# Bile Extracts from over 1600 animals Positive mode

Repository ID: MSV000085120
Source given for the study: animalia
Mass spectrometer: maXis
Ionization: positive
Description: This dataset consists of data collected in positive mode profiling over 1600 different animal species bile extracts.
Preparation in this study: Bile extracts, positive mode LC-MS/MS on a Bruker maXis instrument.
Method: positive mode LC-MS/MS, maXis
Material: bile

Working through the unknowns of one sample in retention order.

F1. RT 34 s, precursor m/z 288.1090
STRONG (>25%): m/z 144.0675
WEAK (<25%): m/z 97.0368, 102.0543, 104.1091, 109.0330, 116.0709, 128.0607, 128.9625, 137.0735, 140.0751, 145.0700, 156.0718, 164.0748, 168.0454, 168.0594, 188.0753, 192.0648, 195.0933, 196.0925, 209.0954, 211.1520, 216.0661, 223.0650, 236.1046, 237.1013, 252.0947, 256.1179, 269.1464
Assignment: Fragments with one fitting formula: 116.0709 C5H10NO2+, 102.0543 C4H8NO2+.

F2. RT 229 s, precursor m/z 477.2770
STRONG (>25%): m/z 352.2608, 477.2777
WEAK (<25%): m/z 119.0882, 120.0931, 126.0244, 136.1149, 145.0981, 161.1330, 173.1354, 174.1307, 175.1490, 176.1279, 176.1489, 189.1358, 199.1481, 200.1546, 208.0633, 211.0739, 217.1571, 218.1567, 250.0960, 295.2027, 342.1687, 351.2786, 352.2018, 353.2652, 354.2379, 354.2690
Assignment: Fragments with one fitting formula: 161.1330 C12H17+. Ranked ion formulas (unconfirmed): C26H41N2O4S+ (score 0.09, explains 96%).

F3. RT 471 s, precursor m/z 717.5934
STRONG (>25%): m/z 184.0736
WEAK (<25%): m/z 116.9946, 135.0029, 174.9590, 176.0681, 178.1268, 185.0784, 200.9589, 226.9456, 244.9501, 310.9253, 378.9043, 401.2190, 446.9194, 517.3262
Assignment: Probably SM 35:1;O2, C40H81N2O6P, as [M+H]+.

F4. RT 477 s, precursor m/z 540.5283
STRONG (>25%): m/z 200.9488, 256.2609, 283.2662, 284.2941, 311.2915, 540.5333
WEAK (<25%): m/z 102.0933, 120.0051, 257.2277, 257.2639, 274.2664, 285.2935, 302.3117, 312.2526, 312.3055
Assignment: Tentative composition C34H70NO3+. This scan alone may not settle the call.
Peak assignments: 256.2609 C16H34NO+ | 257.2277 C19H29+ | 284.2941 C18H38NO+ | 311.2915 C20H39O2+ | 540.5333 precursor

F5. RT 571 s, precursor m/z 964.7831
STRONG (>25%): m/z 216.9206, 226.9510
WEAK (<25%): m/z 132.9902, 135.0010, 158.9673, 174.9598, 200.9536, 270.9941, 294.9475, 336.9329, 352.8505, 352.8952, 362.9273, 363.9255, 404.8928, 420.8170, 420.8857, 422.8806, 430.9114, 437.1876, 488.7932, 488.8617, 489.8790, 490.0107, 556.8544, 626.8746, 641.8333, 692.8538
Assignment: Probably not a sample metabolite as such: salt cluster ion, C13H13O26ClNa15+. This scan alone may not settle the call.

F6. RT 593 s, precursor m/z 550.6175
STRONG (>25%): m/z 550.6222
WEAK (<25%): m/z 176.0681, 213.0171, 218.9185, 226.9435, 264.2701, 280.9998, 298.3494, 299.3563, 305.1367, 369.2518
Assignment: Likely inorganic or metal-containing ion. This scan alone may not settle the call.
